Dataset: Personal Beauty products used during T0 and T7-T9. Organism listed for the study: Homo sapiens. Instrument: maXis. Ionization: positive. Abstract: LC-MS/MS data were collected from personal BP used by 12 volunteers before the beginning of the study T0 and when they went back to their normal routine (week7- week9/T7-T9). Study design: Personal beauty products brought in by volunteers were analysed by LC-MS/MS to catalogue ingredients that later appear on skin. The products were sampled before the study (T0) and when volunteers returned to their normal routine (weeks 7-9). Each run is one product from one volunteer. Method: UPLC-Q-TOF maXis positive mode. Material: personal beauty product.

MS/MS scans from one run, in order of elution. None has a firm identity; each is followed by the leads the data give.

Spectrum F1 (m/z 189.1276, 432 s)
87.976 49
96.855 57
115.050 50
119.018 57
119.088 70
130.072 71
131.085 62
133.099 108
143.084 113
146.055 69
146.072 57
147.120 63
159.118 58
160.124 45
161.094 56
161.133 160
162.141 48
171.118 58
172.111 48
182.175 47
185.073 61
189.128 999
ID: Tentative composition C13H17O+.

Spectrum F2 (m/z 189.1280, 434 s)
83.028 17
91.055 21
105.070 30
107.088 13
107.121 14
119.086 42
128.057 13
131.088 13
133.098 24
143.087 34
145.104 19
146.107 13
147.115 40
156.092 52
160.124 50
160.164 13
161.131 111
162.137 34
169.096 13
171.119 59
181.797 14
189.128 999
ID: Composition C13H17O+; not identified further. This scan alone may not settle the call.

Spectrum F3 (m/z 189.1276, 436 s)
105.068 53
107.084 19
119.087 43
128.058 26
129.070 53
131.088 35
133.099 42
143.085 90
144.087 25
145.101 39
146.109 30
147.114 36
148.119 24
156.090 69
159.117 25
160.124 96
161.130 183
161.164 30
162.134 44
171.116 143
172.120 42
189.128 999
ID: Composition C13H17O+; not identified further. This scan alone may not settle the call.

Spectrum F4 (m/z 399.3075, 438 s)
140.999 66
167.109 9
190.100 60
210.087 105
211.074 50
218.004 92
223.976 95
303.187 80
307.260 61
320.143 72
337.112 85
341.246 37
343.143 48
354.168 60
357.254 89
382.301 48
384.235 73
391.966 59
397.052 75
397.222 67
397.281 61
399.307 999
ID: Composition C21H44NaO5+; not identified further. This ion alone may not settle the call.

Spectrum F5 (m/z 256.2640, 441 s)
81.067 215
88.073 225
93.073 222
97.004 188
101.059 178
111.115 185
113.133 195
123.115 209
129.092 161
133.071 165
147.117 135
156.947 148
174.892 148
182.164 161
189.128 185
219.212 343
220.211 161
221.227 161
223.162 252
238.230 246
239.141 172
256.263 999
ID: Tentative composition C16H34NO+. Some main peaks are unassigned, so the spectrum may be mixed.

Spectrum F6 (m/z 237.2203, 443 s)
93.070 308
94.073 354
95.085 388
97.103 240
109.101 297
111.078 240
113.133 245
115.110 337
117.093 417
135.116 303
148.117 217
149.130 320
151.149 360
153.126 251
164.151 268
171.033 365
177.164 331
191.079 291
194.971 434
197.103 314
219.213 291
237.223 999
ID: Tentative composition C16H29O+. Some main peaks are unassigned, so the spectrum may be mixed.

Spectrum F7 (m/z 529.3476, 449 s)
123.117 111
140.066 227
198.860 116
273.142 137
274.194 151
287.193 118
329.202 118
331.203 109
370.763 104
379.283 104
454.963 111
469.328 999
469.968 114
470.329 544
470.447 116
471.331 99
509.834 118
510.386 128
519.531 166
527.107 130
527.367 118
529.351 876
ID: Neutral losses: C2H4O2 to 469.328. Low-mass fragments fit 123.117 C9H15+. Formula: undetermined. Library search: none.

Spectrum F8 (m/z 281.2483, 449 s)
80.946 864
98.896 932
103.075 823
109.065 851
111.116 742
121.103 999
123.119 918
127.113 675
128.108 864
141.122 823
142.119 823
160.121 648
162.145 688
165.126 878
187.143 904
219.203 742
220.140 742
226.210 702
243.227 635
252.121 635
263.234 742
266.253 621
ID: Low-mass fragments fit 127.113 C8H15O+, 111.116 C8H15+. Formula: undetermined. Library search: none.

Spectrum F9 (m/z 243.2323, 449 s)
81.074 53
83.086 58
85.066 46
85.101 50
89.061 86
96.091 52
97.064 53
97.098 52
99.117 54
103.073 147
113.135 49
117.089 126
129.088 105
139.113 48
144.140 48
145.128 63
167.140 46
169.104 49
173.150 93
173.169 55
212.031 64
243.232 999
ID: Composition C15H31O2+; not identified further.

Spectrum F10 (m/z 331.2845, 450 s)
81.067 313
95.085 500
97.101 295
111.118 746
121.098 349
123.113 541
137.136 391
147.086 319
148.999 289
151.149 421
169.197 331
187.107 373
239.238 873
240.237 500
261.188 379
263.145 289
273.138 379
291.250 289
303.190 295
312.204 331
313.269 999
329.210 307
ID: Tentative composition C19H39O4+. Some main peaks are unassigned, so the spectrum may be mixed.

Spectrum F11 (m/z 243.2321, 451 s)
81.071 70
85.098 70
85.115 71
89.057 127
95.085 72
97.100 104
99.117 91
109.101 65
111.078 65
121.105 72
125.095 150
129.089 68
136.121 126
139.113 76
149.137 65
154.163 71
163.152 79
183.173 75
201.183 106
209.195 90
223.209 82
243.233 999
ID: Composition C15H31O2+; not identified further.

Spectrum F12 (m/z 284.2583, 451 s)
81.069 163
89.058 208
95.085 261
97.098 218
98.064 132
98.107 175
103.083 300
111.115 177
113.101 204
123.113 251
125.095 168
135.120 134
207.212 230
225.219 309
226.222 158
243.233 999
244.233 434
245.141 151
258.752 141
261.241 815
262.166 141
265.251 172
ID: Tentative composition C17H34NO2+. Some main peaks are unassigned, so the spectrum may be mixed.

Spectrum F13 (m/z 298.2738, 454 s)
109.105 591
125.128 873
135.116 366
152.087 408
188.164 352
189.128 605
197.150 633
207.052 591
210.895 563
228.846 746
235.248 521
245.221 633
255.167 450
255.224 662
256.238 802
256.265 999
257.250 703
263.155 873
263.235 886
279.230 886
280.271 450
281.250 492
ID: Composition C18H36NO2+; not identified further. Some main peaks are unassigned, so the spectrum may be mixed.

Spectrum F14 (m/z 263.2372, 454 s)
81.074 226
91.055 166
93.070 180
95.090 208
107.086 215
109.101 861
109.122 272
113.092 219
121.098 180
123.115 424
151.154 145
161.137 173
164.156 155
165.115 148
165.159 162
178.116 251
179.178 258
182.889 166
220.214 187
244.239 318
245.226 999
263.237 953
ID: Composition C18H31O+; not identified further.

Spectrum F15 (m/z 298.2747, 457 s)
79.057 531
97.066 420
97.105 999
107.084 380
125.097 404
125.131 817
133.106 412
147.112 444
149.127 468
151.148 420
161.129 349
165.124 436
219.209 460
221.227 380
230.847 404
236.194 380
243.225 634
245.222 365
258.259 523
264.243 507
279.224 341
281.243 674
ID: Tentative composition C18H36NO2+. Some main peaks are unassigned, so the spectrum may be mixed.

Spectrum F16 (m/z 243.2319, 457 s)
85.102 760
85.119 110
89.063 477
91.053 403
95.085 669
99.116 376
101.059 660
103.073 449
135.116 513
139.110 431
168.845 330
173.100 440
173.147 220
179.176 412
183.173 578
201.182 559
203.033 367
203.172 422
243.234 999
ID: Low-mass fragments fit 99.116 C7H15+, 85.102 C6H13+. Candidate ion formulas, none certain: C15H31O2+ 0.33. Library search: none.

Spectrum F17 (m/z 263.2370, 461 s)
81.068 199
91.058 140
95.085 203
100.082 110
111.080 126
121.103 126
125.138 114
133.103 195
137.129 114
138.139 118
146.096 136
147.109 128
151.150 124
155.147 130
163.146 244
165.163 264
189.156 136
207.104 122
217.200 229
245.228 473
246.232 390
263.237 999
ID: Composition C18H31O+; not identified further.

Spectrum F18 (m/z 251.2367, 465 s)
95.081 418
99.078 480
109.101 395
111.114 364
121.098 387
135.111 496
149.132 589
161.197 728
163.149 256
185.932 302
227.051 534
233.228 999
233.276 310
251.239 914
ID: C17H31O+; most likely C17H30O as [M+H]+. No structure assigned.

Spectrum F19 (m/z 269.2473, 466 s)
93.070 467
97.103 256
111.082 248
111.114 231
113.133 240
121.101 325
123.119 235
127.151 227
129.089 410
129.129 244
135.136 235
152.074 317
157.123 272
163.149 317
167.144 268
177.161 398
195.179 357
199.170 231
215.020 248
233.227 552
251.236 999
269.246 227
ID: Composition C17H33O2+; not identified further. Some main peaks are unassigned, so the spectrum may be mixed.

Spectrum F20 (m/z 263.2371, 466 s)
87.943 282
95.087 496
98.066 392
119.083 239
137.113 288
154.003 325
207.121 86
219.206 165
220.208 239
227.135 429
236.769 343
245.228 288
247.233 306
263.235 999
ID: Composition C18H31O+; not identified further. This scan alone may not settle the call. Some main peaks are unassigned, so the spectrum may be mixed.

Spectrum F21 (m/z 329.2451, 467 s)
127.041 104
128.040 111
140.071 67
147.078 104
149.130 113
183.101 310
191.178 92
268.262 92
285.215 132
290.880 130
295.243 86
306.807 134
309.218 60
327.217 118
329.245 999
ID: Composition C20H34NaO2+; not identified further. This ion alone may not settle the call.

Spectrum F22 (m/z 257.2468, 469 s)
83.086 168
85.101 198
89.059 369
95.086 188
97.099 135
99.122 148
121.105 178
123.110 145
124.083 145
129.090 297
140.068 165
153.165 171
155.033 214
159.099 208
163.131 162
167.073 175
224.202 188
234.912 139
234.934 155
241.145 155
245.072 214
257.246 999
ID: Tentative composition C16H33O2+.
